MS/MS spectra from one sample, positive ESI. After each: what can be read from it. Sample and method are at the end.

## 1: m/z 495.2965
112.1130   4 [C7H14N+]
130.0703   3
155.1179   11 [C8H15N2O+]
183.1523   5
211.0702   5 [C9H11N2O4+]
224.0692   4
225.0918   16 [C15H13O2+]
226.0920   4
231.9781   3
253.0862   5 [C16H13O3+]
265.0816   3
266.0891   5
271.0849   4
350.1366   4 [C21H20NO4+]
375.2453   4 [C25H31N2O+]
421.2127   5 [C25H29N2O4+]
452.2403   4
466.2749   14
478.2727   8 [C28H36N3O4+]
480.8452   3
493.2799   20
495.3002   100 [C28H39N4O4+ (precursor)]
What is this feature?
C28H39N4O4+; most likely C28H38N4O4 as [M+H]+. No structure assigned. A better scan would help confirm this. Confidence 0.91. Retention 141 s.
Ranked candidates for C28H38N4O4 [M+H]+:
O=C1CC(c2ccc(O)cc2)NCCCNCCCCN(C(=O)C=Cc2ccc(O)cc2)CCCN1 (0.08)
O=C1CC2NCCCNCCCCN(CCCN1)C(=O)CCc1ccc(O)c(c1)Oc1ccc2cc1 (in silico) (0.08)
not listed (0.84)

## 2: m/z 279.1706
80.9498   4
84.0779   5
86.0958   100 [C5H12N+]
87.0996   10
88.0363   5
103.0526   4
105.0087   5
149.0278   4
165.0157   4
166.0955   5
187.9717   4
196.0738   4
205.0225   6
215.0174   6
221.1500   4
223.1649   4
230.1780   8
231.9452   5
233.1595   7
255.3001   4
260.0865   5
279.1728   14 [C15H23N2O3+ (precursor)]
Which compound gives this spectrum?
C15H23N2O3+; most likely C15H22N2O3 as [M+H]+. No structure assigned. Class: Carboxylic acids and derivatives. Confidence 0.90. Retention 144 s.
Ranked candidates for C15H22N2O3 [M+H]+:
tolycaine, CCN(CC)CC(=O)Nc1c(C)cccc1C(=O)OC (0.21)
not listed (0.79)

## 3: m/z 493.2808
112.1124   2 [C7H14N+]
120.0578   4
128.0377   2
129.1404   5
146.0370   2
150.0036   1
155.1189   3 [C8H15N2O+]
183.1631   2
215.0192   1
225.0930   3 [C15H13O2+]
229.2019   3 [C11H25N4O+]
231.1032   2 [C14H15O3+]
251.0699   3 [C16H11O3+]
265.0830   11
266.0890   3
338.2025   2
400.6525   1
422.4804   2
446.1592   1
464.2540   4 [C27H34N3O4+]
476.2639   2
493.2822   100 [C28H37N4O4+ (precursor)]
Which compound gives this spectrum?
[M+H]+ of C28H36N4O4; a weak lead is O=C1C2c3cc(ccc3OC2c2ccc(O)cc2)C2CC(O)=NCCCN1CCCCNCCCN2 or something close to it. A better scan would help confirm this. Confidence 0.51. Retention 148 s.
Ranked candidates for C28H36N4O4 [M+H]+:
O=C1C2c3cc(ccc3OC2c2ccc(O)cc2)C2CC(O)=NCCCN1CCCCNCCCN2 (0.38)
O=C1CC2NCCCNCCCCN(CCCN1)C(=O)C1c3c(cccc32)OC1c1ccc(O)cc1 (0.11)
O=C1CC2NCCCNCCCCN(CCCN1)C(=O)C=Cc1ccc(O)c(c1)Oc1ccc2cc1 (0.05)
not listed (0.46)

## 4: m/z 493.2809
119.0500   2 [C8H7O+]
120.0547   2 [C6H6N3+]
129.1380   1 [C7H17N2+]
155.1178   5 [C8H15N2O+]
198.1636   1
223.0763   2 [C15H11O2+]
229.2072   4
231.1207   1
236.0858   1
251.0719   5 [C16H11O3+]
252.0741   3
265.0866   14 [C17H13O3+]
266.0912   3
268.9595   1
318.1500   1 [C21H20NO2+]
393.2036   1 [C25H29O4+]
450.2411   1 [C26H32N3O4+]
464.2638   4
465.2575   2
476.2557   1 [C28H34N3O4+]
481.4705   1
493.2809   100 [C28H37N4O4+ (precursor)]
Best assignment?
[M+H]+ of C28H36N4O4; a weak lead is O=C1C2c3cc(ccc3OC2c2ccc(O)cc2)C2CC(O)=NCCCN1CCCCNCCCN2 or something close to it. A better scan would help confirm this. Confidence 0.51. Retention 148 s.
Ranked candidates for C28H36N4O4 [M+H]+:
O=C1C2c3cc(ccc3OC2c2ccc(O)cc2)C2CC(O)=NCCCN1CCCCNCCCN2 (0.38)
O=C1CC2NCCCNCCCCN(CCCN1)C(=O)C1c3c(cccc32)OC1c1ccc(O)cc1 (0.11)
O=C1CC2NCCCNCCCCN(CCCN1)C(=O)C=Cc1ccc(O)c(c1)Oc1ccc2cc1 (0.05)
not listed (0.46)

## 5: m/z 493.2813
112.1120   2 [C7H14N+]
119.0460   2 [C3H7N2O3+]
120.0561   1 [C6H6N3+]
129.1356   1
146.0368   1
155.1183   6 [C8H15N2O+]
198.1650   1
212.1720   1
214.1914   4 [C11H24N3O+]
223.0733   2
229.2041   7
237.0924   1 [C16H13O2+]
251.0700   5 [C16H11O3+]
253.0903   1
255.1753   1 [C18H23O+]
265.0869   11 [C17H13O3+]
266.0935   2 [C15H12N3O2+]
267.0950   2
348.1259   1 [C21H18NO4+]
464.2607   3
476.2552   2 [C28H34N3O4+]
493.2807   100 [C28H37N4O4+ (precursor)]
What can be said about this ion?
[M+H]+ of C28H36N4O4; a weak lead is O=C1CC2NCCCNCCCCN(CCCN1)C(=O)C1c3c(cccc32)OC1c1ccc(O)cc1 or something close to it. Confidence 0.51. Retention 149 s.
Ranked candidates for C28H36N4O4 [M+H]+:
O=C1C2c3cc(ccc3OC2c2ccc(O)cc2)C2CC(O)=NCCCN1CCCCNCCCN2 (0.27)
O=C1CC2NCCCNCCCCN(CCCN1)C(=O)C=Cc1ccc(O)c(c1)Oc1ccc2cc1 (0.15)
O=C1CC2NCCCNCCCCN(CCCN1)C(=O)C1c3c(cccc32)OC1c1ccc(O)cc1 (0.14)
not listed (0.44)

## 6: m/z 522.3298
183.1480   6
187.0914   6
191.0263   7
195.1102   10
211.1461   24
215.1373   10
245.1525   6
264.9256   7
281.9691   7
312.1943   37
313.1898   10
369.2005   6 [C18H29N2O6+]
369.6580   6
409.2433   28 [C20H33N4O5+]
410.2453   11
421.1874   7
446.0125   6
466.5671   6
473.8438   6
507.4891   6
519.1824   6
522.3323   100 [C26H44N5O6+ (precursor)]
Best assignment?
C26H44N5O6+; most likely C26H43N5O6 as [M+H]+. No structure assigned. Class: Polypeptides. A better scan would help confirm this. Confidence 0.92. Retention 150 s.
Ranked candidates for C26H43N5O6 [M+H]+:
CCC(C)C(N)C(=O)N1CCCC1C(=O)N1CCCC1C(=O)N1CCCC1C(=O)NC(C(=O)O)C(C)C (in silico) (0.08)
CC(C)CC(N)C(=O)N1CCCC1C(=O)N1CCCC1C(=O)N1CCCC1C(=O)NC(C(=O)O)C(C)C (in silico) (0.07)
not listed (0.85)

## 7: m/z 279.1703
86.0950   14
120.0815   100 [C8H10N+]
121.0827   10
129.1012   3
132.1268   3
136.0793   5
138.0222   3
139.1020   2
143.0075   2
149.0191   3
155.1066   3
169.0093   3
177.0647   4
189.0119   2
190.0965   3
191.1167   2
207.0339   3
236.1176   4
237.9448   2
245.2294   5
263.0915   3
279.1721   26 [C15H23N2O3+ (precursor)]
Which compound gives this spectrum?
C15H23N2O3+; most likely C15H22N2O3 as [M+H]+. No structure assigned. A better scan would help confirm this. Confidence 0.76. Retention 151 s.

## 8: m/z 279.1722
86.0954   16 [C5H12N+]
120.0810   100 [C8H10N+]
121.0838   3
132.1027   4
133.1104   3
149.0222   3
166.0877   4
181.0407   2
192.9687   2
238.0341   3
254.0149   2
261.1024   2
261.1408   2
279.1737   37 [C15H23N2O3+ (precursor)]
Best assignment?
[M+H]+ of C15H22N2O3; a weak lead is Phenylalanylisoleucine, CCC(C)C(NC(=O)C(N)Cc1ccccc1)C(=O)O or something close to it. Class: Carboxylic acids and derivatives. A better scan would help confirm this. Confidence 0.52. Retention 151 s.

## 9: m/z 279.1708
84.0444   3
86.0952   28 [C5H12N+]
108.0811   2
116.0692   3
119.0156   2
120.0810   100 [C8H10N+]
121.0847   3
129.1048   3
133.1058   2
149.0211   2
166.0869   2
176.0512   4
178.0938   3
190.0483   3
251.0758   2
251.3072   2
253.9238   2
257.0873   3
264.1200   2
279.1696   30 [C15H23N2O3+ (precursor)]
Annotation?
C15H23N2O3+; most likely C15H22N2O3 as [M+H]+. No structure assigned. Class: Carboxylic acids and derivatives. A better scan would help confirm this. Confidence 0.88. Retention 152 s.

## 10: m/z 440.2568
116.0727   12
119.0446   7 [C3H7N2O3+]
128.0888   6
147.0443   36 [C9H7O2+]
183.1650   9
206.1185   31 [C12H16NO2+]
207.1129   9 [C11H15N2O2+]
216.8809   7
223.1458   9 [C12H19N2O2+]
233.1305   8
245.9325   6
262.8921   6
277.1887   9
294.2188   42 [C16H28N3O2+]
295.2246   6
327.2134   7
337.2143   7
346.0004   6
354.7353   8
392.0125   7
419.9078   7
440.2557   100 [C25H34N3O4+ (precursor)]
What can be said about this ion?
C25H34N3O4+; most likely C25H33N3O4 as [M+H]+. No structure assigned. Confidence 0.74. Retention 152 s.
Ranked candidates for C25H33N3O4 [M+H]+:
O=C(C=Cc1ccc(O)cc1)NCCCCNCCCNC(=O)CCc1ccc(O)cc1 (in silico) (0.15)
not listed (0.85)

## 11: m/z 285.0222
85.1009   2
92.0271   2
92.0493   16 [C6H6N+]
108.0443   19 [C6H6NO+]
112.9911   3
123.0454   3
131.1048   3
142.0159   3
155.9540   3
156.0117   100 [C6H6NO2S+]
157.9941   3
158.0094   3
175.0895   2
181.2033   3
215.0659   4
219.0410   3
234.0398   2
258.9115   3
263.0002   2
264.0614   3
279.0665   3
285.0228   38 [C10H10ClN4O2S+ (precursor)]
Best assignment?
Likely Sulfachloropyridazine, Nc1ccc(S(=O)(=O)Nc2ccc(Cl)nn2)cc1 (C10H9ClN4O2S, [M+H]+). Class: Benzene and substituted derivatives. Confidence 0.86. Retention 153 s.
Ranked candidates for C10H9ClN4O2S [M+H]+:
Sulfachloropyridazine, Nc1ccc(S(=O)(=O)Nc2ccc(Cl)nn2)cc1 (0.86)
Sulfaclozine, Nc1ccc(S(=O)(=O)Nc2cncc(Cl)n2)cc1 (0.04)
not listed (0.10)

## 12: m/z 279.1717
85.0318   13
86.0955   100 [C5H12N+]
87.0796   10 [C5H11O+]
87.0914   11 [C4H11N2+]
120.0798   75 [C8H10N+]
121.0827   22
134.0145   11
147.0460   9
149.0258   12
153.0087   7
195.0531   7
205.0808   7
208.0972   7 [C11H14NO3+]
217.0540   9
223.0818   9
233.1638   12 [C14H21N2O+]
234.1690   7
236.9525   7
237.0000   7
238.9447   8
252.0805   7
279.1719   71 [C15H23N2O3+ (precursor)]
Annotation?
C15H23N2O3+; most likely C15H22N2O3 as [M+H]+. No structure assigned. Class: Carboxylic acids and derivatives. Confidence 0.89. Retention 153 s.

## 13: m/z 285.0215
89.0616   3
92.0461   10
93.9677   4
108.0447   11 [C6H6NO+]
113.0650   3
121.0611   4
139.0073   3
143.0613   3
144.0636   3
147.0515   3
155.9736   6
156.0114   100 [C6H6NO2S+]
157.0161   15
171.1379   3
200.8764   4
223.0198   3
245.8219   3
261.9824   5
275.1144   3
276.9416   3
278.8100   4
285.0189   40 [C10H10ClN4O2S+ (precursor)]
What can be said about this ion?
Tentatively Sulfachloropyridazine, Nc1ccc(S(=O)(=O)Nc2ccc(Cl)nn2)cc1 (C10H9ClN4O2S, [M+H]+). Class: Benzene and substituted derivatives. Confidence 0.56. Retention 154 s.
Ranked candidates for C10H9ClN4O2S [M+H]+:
Sulfachloropyridazine, Nc1ccc(S(=O)(=O)Nc2ccc(Cl)nn2)cc1 (0.56)
Sulfaclozine, Nc1ccc(S(=O)(=O)Nc2cncc(Cl)n2)cc1 (0.36)
sulfachlorpyrazine, Nc1ccc(S(=O)(=O)Nc2cnc(Cl)cn2)cc1 (0.04)
not listed (0.04)

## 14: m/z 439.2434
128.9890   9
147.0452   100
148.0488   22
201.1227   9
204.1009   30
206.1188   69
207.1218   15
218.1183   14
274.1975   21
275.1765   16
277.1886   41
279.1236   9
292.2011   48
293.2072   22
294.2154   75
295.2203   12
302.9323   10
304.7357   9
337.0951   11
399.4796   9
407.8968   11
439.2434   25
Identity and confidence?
Formula candidates: C22H35N2O7+, score 0.16. Neutral losses: C6H10O5 to 277.1886. Retention 162 s.

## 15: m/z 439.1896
147.0236   17
147.0429   100 [C9H7O2+]
167.0951   15
201.0533   43 [C12H9O3+]
202.0631   25
204.0818   17 [C15H10N+]
204.1027   38 [C12H14NO2+]
205.1075   12
256.0703   32
275.1822   24
276.1461   13
291.0728   22
292.1989   92
294.2222   20
296.1047   17
298.1080   24 [C17H16NO4+]
323.0320   15
323.0953   55
324.0962   15
331.2182   14
422.1664   14
439.1836   81 [C24H27N2O6+ (precursor)]
Identity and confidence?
Best ion formula, uncertain: C24H27N2O6+. A better scan would help confirm this. Confidence 0.66. Retention 165 s.

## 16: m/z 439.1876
147.0450   47 [C9H7O2+]
156.9970   6
169.0981   10 [C8H13N2O2+]
201.0562   31 [C12H9O3+]
204.1069   14
206.0986   7
215.1427   8 [C15H19O+]
256.0698   8
275.1688   15
292.2032   22
293.2123   9
298.1145   8
299.0984   9
300.3304   8
300.6735   7
323.0881   10
358.1898   7
403.0356   8
422.1577   8 [C24H24NO6+]
423.1633   8
424.2284   8
439.1862   100 [C24H27N2O6+ (precursor)]
Annotation?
Best ion formula, uncertain: C24H27N2O6+. A better scan would help confirm this. Confidence 0.74. Retention 165 s.

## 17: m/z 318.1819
117.0560   14 [C5H9O3+]
129.0961   7
130.0643   20 [C9H8N+]
132.0744   10
144.0802   27 [C10H10N+]
145.0820   15
159.0919   89 [C10H11N2+]
160.0864   17 [C9H10N3+]
170.0611   10 [C11H8NO+]
171.0634   9
221.9122   8
227.1144   6
228.1084   8
255.1584   7
259.0816   9
265.0845   8
291.0899   7
300.0673   6
301.1583   100
302.0998   12
302.1593   27
318.1836   50 [C17H24N3O3+ (precursor)]
Annotation?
C17H24N3O3+; most likely C17H23N3O3 as [M+H]+. No structure assigned. Class: Carboxylic acids and derivatives. Confidence 0.95. Retention 167 s.
Ranked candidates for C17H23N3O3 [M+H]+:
tryptophylisoleucine, CCC(C)C(NC(=O)C(N)Cc1c[nH]c2ccccc12)C(=O)O (0.30)
CC(C)CC(NC(=O)C(N)Cc1c[nH]c2ccccc12)C(=O)O (0.28)
CC(C)CC(O)C(=O)NC(Cc1c[nH]c2ccccc12)C(N)=O (0.03)
not listed (0.39)

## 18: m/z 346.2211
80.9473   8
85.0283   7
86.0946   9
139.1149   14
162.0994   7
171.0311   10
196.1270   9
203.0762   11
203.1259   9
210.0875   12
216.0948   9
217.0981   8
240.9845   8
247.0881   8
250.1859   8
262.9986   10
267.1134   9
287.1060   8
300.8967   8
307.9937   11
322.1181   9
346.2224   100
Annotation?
Best ion formula, uncertain: C17H32NO6+. A better scan would help confirm this. Retention 176 s.

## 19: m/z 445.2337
90.9741   4
93.0981   8
137.0608   26 [C8H9O2+]
138.0615   5
162.9878   6
179.0718   11 [C10H11O3+]
180.0788   4
193.0000   5
227.1543   5 [C15H19N2+]
250.1441   42 [C14H20NO3+]
267.0944   4
267.1697   40 [C14H23N2O3+]
268.1771   11 [C11H26NO6+]
311.9976   5
325.1198   6
341.0210   7
348.9597   5
359.1351   7
374.9332   5
387.0377   5
399.7339   5
445.2370   100 [C24H33N2O6+ (precursor)]
Annotation?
C24H33N2O6+; most likely C24H32N2O6 as [M+H]+. No structure assigned. Confidence 0.80. Retention 186 s.
Ranked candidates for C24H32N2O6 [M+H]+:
JBIR-94, COc1cc(CCC(=O)NCCCCNC(=O)CCc2ccc(O)c(OC)c2)ccc1O (0.39)
not listed (0.61)

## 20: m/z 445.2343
86.0958   1
89.1063   3 [C4H13N2+]
137.0592   25 [C8H9O2+]
138.0101   1
138.0625   3
149.0102   3
151.0775   1
160.0005   1
161.1105   1
179.0726   4
191.1222   1
242.9254   1
249.1636   3 [C19H21+]
250.1448   41 [C14H20NO3+]
251.1507   7
260.8312   1
267.1716   47 [C14H23N2O3+]
268.1771   5
283.0994   1
340.3184   2
360.8706   1
445.2340   100 [C24H33N2O6+ (precursor)]
Identity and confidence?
Tentatively JBIR-94, COc1cc(CCC(=O)NCCCCNC(=O)CCc2ccc(O)c(OC)c2)ccc1O (C24H32N2O6, [M+H]+). Class: Phenols. Confidence 0.65. Retention 187 s.
Ranked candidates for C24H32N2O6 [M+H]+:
JBIR-94, COc1cc(CCC(=O)NCCCCNC(=O)CCc2ccc(O)c(OC)c2)ccc1O (0.65)
not listed (0.35)

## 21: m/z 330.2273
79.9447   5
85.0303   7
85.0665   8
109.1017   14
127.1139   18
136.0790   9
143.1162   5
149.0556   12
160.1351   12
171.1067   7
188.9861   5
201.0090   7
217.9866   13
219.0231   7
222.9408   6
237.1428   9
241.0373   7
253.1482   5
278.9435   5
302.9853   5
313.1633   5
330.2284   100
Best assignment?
Best ion formula, uncertain: C17H32NO5+. Retention 199 s.

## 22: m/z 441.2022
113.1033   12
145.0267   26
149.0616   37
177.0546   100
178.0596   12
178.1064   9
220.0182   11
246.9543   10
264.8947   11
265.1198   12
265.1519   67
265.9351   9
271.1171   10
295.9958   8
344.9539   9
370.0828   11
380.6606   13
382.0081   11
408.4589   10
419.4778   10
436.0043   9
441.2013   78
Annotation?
Likely Diferuloyl putrescine, COc1cc(C=CC(=O)NCCCCNC(=O)C=Cc2ccc(O)c(OC)c2)ccc1O or a close isomer (C24H28N2O6, [M+H]+). Retention 202 s.

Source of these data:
Organism: Homo sapiens
Instrument: impact
Preparation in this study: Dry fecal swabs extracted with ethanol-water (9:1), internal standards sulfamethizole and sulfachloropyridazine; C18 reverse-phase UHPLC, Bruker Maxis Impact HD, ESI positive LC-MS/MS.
Run details: clinical group: healthy; material: feces; extract: ethanol-water (9:1); method: C18 reverse phase, ESI positive, Maxis Impact HD; time: day 2
Dataset: Malawi Legume Study
Accession: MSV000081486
